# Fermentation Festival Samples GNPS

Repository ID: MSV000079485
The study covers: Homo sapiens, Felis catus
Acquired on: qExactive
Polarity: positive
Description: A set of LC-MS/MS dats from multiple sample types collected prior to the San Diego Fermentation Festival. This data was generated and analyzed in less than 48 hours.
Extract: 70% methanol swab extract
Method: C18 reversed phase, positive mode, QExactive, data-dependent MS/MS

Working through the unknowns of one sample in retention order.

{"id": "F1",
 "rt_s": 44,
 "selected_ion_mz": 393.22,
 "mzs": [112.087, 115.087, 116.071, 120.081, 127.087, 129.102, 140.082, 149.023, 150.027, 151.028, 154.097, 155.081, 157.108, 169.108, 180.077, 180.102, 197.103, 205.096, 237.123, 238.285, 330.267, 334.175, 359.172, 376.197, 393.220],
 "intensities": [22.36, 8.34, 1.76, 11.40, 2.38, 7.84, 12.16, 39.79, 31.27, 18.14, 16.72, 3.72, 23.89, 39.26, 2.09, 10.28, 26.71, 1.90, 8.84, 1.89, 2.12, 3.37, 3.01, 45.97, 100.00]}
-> Fragments with one fitting formula: 169.108 C7H13N4O+, 157.108 C6H13N4O+, 155.081 C7H11N2O2+, 154.097 C7H12N3O+, 129.102 C6H13N2O+, 127.087 C6H11N2O+, 120.081 C8H10N+, 115.087 C5H11N2O+. Possible markers: 120.081 (phenylalanine immonium).

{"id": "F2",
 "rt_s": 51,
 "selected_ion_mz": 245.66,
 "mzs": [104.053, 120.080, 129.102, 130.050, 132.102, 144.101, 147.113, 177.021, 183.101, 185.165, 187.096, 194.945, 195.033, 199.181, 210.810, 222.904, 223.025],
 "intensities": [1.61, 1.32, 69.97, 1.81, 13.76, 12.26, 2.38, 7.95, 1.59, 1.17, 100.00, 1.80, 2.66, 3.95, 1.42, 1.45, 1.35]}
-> Not annotated.

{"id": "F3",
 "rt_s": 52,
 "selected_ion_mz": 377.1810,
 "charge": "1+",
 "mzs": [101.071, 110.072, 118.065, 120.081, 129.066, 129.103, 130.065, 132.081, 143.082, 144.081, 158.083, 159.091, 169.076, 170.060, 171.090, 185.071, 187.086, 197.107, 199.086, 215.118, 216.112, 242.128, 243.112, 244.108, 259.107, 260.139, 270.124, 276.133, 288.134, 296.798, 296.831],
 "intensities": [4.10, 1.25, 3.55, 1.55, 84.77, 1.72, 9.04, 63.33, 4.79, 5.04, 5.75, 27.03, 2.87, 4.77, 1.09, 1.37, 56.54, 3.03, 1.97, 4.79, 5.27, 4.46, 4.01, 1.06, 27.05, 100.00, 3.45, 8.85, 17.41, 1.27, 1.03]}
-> Fragments with one fitting formula: 159.091 C10H11N2+, 144.081 C10H10N+, 132.081 C9H10N+, 130.065 C9H8N+, 129.066 C5H9N2O2+. Possible markers: 159.091 (tryptophan immonium).

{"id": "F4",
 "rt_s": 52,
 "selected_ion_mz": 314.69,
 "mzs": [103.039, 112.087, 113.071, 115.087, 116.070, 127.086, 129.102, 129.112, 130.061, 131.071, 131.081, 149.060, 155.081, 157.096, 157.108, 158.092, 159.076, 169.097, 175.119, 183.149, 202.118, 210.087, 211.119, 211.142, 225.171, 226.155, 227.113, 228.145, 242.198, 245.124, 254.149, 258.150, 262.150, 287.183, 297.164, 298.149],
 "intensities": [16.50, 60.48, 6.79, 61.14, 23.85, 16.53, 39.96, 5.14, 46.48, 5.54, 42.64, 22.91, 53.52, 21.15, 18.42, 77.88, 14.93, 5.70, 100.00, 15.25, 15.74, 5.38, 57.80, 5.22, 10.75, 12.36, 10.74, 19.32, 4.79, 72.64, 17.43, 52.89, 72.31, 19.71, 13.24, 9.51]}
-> Fragments with one fitting formula: 113.071 C5H9N2O+, 103.039 C4H7O3+.

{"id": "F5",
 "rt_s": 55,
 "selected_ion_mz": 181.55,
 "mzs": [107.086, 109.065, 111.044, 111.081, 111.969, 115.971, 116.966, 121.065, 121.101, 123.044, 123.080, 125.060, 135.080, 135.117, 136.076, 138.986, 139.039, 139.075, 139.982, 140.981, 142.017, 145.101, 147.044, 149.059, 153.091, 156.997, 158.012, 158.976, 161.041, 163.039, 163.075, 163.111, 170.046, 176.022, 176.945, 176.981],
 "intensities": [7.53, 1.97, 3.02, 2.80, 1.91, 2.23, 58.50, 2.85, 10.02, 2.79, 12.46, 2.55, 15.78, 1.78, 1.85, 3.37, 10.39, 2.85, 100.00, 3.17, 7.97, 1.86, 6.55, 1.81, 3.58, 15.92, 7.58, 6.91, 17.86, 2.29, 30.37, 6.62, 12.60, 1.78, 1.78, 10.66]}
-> Unassigned.

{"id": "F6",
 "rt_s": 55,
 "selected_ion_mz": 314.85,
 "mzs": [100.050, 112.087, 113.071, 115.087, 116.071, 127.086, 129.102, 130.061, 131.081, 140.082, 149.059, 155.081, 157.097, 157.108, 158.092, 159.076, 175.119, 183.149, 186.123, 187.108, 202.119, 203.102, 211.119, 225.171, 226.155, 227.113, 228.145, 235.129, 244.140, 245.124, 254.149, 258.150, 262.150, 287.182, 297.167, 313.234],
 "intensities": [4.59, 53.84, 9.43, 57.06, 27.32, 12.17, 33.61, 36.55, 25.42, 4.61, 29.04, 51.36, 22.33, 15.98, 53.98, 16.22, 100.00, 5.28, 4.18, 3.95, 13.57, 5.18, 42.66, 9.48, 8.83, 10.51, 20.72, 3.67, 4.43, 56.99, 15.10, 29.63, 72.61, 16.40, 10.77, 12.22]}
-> Fragments with one fitting formula: 113.071 C5H9N2O+.

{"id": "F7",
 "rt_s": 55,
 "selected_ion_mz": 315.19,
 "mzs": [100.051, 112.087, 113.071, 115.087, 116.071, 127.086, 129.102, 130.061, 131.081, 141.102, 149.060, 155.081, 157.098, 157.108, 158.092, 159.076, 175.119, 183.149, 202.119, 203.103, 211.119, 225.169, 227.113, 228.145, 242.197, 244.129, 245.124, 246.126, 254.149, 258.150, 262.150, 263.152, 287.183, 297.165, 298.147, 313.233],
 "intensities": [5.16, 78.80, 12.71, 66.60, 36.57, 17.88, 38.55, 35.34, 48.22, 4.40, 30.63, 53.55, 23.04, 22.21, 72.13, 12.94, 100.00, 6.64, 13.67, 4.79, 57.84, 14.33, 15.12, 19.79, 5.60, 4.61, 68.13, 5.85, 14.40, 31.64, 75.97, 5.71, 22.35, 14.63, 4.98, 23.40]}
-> Fragments with one fitting formula: 159.076 C6H11N2O3+, 157.108 C6H13N4O+, 155.081 C7H11N2O2+, 131.081 C5H11N2O2+, 129.102 C6H13N2O+, 127.086 C6H11N2O+, 116.071 C5H10NO2+, 115.087 C5H11N2O+, 113.071 C5H9N2O+.

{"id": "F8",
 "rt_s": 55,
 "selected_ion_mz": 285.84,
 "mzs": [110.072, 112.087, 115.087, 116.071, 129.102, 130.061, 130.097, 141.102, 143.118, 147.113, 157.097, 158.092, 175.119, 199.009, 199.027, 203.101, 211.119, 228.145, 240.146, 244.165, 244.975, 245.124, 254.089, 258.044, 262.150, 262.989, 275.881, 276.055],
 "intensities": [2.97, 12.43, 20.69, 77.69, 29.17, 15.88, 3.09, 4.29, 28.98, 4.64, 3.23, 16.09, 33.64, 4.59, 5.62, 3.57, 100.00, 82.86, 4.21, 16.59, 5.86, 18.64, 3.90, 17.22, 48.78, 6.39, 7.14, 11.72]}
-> No annotation.

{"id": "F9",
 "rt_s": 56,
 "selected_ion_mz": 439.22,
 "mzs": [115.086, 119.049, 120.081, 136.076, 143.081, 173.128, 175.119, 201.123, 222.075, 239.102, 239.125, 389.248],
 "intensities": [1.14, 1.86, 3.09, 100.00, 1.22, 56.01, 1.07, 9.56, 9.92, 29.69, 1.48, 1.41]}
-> Fragments with one fitting formula: 173.128 C8H17N2O2+, 136.076 C8H10NO+. Possible markers: 136.076 (tyrosine immonium).

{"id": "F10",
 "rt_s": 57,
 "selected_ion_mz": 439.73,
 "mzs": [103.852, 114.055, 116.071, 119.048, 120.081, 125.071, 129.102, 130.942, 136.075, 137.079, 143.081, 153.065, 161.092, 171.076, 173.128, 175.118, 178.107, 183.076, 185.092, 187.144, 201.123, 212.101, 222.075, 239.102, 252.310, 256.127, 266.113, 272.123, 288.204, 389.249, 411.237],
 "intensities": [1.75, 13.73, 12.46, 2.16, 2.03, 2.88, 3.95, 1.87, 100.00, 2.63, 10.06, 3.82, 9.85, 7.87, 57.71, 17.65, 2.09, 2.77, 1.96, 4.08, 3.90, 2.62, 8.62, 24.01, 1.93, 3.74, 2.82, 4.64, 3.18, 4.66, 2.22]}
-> Fragments with one fitting formula: 173.128 C8H17N2O2+, 171.076 C7H11N2O3+, 161.092 C6H13N2O3+, 143.081 C6H11N2O2+, 136.075 C8H10NO+, 116.071 C5H10NO2+, 114.055 C5H8NO2+. Possible markers: 136.075 (tyrosine immonium).

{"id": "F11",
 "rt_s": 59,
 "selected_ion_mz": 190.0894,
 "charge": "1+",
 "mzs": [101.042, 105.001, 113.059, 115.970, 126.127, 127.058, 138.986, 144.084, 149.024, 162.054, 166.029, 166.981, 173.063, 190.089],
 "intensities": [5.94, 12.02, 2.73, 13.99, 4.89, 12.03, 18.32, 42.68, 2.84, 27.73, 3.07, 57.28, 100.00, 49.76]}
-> Unknown.

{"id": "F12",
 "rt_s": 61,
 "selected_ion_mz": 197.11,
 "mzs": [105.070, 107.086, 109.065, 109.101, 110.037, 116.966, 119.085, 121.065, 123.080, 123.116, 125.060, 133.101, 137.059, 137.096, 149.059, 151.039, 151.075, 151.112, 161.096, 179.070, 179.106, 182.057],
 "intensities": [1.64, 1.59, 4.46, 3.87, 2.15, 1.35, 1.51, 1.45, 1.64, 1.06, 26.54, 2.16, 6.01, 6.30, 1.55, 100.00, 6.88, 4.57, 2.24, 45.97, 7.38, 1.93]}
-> Unknown.

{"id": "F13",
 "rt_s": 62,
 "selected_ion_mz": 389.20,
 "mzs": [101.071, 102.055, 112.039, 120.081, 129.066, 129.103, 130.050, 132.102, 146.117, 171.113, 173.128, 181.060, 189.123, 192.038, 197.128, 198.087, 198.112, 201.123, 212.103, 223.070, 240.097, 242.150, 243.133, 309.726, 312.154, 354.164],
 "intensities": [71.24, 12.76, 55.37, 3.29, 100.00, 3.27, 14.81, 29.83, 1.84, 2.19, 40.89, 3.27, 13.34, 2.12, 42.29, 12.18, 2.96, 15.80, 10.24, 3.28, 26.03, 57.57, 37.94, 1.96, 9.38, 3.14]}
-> Fragments with one fitting formula: 132.102 C6H14NO2+, 130.050 C5H8NO3+, 129.066 C5H9N2O2+, 112.039 C5H6NO2+, 102.055 C4H8NO2+, 101.071 C4H9N2O+.

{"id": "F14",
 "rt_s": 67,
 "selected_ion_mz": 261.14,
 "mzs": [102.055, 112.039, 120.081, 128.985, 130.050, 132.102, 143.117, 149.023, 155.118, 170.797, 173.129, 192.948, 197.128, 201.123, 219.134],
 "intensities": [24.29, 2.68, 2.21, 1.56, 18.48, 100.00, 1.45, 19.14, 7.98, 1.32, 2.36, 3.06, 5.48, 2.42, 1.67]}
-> Fragments with one fitting formula: 102.055 C4H8NO2+.

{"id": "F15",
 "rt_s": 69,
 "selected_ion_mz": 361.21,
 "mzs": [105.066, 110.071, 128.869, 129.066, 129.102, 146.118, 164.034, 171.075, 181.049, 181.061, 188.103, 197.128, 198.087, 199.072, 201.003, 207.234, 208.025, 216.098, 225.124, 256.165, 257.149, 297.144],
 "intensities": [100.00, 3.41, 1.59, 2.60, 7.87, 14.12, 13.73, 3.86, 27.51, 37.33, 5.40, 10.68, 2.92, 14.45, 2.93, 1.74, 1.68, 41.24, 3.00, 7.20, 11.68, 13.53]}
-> Fragments with one fitting formula: 146.118 C7H16NO2+, 129.102 C6H13N2O+, 105.066 C3H9N2O2+.
